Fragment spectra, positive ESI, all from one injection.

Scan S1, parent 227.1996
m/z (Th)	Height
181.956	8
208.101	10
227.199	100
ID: Tentative composition C14H27O2+. This scan alone may not settle the call. RT 487 s.

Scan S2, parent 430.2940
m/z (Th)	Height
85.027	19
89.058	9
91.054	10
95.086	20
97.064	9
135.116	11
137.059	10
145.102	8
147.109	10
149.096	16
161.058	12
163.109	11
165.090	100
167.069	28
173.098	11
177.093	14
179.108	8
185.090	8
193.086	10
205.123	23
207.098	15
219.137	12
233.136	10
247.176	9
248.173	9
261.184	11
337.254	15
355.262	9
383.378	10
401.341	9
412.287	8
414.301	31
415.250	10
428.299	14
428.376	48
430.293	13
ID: Peaks explained: 167.069 C9H11O3+, 165.090 C10H13O2+. Tentative composition C26H40NO4+. RT 555 s.

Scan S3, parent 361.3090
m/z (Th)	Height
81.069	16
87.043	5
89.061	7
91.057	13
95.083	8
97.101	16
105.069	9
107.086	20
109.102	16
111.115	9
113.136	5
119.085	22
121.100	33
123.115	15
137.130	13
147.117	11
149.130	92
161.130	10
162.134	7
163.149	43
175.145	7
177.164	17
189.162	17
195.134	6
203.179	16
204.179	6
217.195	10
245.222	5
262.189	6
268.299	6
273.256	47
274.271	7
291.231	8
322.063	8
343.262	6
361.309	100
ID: Main product ions: 273.256 C20H33+, 121.100 C9H13+, 119.085 C9H11+, 107.086 C8H11+. Tentative composition C24H41O2+. RT 460 s.

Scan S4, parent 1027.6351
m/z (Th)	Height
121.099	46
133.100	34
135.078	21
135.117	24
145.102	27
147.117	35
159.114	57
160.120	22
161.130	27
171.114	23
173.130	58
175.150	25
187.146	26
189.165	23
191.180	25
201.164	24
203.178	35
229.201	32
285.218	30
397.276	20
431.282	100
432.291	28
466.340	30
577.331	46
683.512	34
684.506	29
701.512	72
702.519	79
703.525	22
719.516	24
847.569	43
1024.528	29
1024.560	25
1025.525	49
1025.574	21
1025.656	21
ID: Neutral losses: C6H12O6 to 847.569. Small ions: 147.117 C11H15+, 135.117 C10H15+, 133.100 C10H13+. RT 393 s.

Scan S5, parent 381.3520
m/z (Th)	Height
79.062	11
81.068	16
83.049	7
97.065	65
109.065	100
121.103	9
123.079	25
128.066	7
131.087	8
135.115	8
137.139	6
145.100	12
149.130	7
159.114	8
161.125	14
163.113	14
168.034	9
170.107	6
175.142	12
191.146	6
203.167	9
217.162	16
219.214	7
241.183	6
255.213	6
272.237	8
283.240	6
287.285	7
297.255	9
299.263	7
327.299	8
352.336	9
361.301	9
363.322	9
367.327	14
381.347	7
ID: Small ions: 109.065 C7H9O+. RT 563 s.

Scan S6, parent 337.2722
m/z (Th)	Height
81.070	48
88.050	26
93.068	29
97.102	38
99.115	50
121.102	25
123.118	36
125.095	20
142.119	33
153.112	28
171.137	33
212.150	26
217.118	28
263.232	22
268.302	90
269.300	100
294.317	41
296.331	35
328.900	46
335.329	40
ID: Ion formula C21H37O3+; adduct and structure open. Possibly formed in the source. Some main peaks are unassigned, so the spectrum may be mixed. RT 548 s.

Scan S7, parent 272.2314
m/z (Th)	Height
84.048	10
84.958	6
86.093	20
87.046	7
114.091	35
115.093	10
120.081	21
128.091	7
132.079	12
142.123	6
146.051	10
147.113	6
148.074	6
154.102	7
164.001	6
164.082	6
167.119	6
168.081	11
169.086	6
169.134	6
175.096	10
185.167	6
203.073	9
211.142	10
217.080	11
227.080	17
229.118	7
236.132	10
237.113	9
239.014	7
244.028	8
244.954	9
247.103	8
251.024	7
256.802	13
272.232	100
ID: Unassigned. RT 119 s.

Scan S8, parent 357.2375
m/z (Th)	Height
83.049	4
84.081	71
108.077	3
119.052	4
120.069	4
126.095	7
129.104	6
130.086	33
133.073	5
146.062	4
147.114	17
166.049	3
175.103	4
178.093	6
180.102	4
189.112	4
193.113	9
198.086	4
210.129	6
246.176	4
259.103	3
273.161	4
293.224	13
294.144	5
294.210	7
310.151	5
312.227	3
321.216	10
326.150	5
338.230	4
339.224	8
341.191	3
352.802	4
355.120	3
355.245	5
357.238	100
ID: Neutral losses: 2 H2O to 321.216. Main product ions: 321.216 C18H29N2O3+, 210.129 C15H16N+, 130.086 C6H12NO2+, 84.081 C5H10N+. Likely formula C18H32N2O5 ([M+H]+, ion C18H33N2O5+). RT 226 s.

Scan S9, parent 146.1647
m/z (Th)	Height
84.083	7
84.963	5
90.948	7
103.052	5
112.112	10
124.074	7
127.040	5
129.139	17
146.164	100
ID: Neutral losses: NH3 to 129.139. [M+H]+ of C7H19N3; best candidate, uncertain: spermidine, NCCCCNCCCN. RT 43 s.

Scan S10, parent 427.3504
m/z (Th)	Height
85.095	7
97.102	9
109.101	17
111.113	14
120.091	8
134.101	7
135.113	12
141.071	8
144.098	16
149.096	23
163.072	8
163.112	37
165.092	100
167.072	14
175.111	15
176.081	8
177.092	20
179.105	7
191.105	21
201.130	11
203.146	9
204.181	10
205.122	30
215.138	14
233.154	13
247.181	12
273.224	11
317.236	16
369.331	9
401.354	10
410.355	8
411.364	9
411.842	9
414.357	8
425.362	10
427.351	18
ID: Small ions: 165.092 C10H13O2+, 163.112 C11H15O+, 109.101 C8H13+. Candidate ion formulas, none certain: C24H47N2O4+ (score 0.09, explains 62%). RT 556 s.

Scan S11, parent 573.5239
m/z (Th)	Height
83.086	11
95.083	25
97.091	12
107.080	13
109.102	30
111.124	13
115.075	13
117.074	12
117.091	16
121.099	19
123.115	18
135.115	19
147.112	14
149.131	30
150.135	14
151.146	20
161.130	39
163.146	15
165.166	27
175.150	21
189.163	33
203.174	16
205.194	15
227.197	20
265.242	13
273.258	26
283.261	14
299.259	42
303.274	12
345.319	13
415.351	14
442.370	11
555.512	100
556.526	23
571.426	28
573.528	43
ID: Neutral losses: H2O to 555.512. Tentative composition C38H69O3+. Some main peaks are unassigned, so the spectrum may be mixed. RT 565 s.

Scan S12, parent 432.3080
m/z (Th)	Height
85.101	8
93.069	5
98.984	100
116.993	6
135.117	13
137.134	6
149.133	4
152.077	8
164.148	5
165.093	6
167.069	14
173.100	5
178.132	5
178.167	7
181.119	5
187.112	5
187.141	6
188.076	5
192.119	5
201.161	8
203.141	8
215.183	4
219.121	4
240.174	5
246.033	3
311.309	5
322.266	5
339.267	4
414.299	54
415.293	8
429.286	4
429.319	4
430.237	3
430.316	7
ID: Neutral losses: H2O to 414.299. Tentative composition C26H42NO4+. The call may need more than this one scan. Some main peaks are unassigned, so the spectrum may be mixed. RT 603 s.

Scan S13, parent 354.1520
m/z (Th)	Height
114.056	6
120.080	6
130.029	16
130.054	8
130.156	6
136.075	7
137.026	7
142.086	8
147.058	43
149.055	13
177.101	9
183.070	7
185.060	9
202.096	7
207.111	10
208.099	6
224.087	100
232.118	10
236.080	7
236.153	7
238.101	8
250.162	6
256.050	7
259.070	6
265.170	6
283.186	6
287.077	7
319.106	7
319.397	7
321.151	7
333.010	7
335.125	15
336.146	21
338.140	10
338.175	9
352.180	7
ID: Small ions: 142.086 C7H12NO2+, 120.080 C8H10N+. RT 107 s.

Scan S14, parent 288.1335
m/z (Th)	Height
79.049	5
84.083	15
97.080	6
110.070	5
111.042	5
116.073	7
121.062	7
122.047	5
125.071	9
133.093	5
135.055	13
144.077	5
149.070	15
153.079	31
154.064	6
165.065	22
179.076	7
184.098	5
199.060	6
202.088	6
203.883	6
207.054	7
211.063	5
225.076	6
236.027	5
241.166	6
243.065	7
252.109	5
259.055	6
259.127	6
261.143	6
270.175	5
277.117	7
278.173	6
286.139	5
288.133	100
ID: Small ions: 125.071 C6H9N2O+. Candidate ion formulas, none certain: C15H18N3O3+ (score 0.39, explains 47%). RT 162 s.

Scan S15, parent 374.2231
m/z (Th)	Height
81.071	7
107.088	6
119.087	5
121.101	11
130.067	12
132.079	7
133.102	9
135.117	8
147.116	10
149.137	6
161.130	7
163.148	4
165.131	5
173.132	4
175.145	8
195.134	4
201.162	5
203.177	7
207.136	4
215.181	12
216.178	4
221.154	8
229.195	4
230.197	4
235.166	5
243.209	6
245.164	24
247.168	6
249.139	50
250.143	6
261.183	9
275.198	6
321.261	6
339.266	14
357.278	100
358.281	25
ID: Small ions: 147.116 C11H15+, 135.117 C10H15+, 121.101 C9H13+. RT 321 s.

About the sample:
Sample origin: Homo sapiens
Instrument: maXis impact HD
This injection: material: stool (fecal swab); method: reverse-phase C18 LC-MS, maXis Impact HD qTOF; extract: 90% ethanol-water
Study: American Gut Phase 1 - Metabolomics
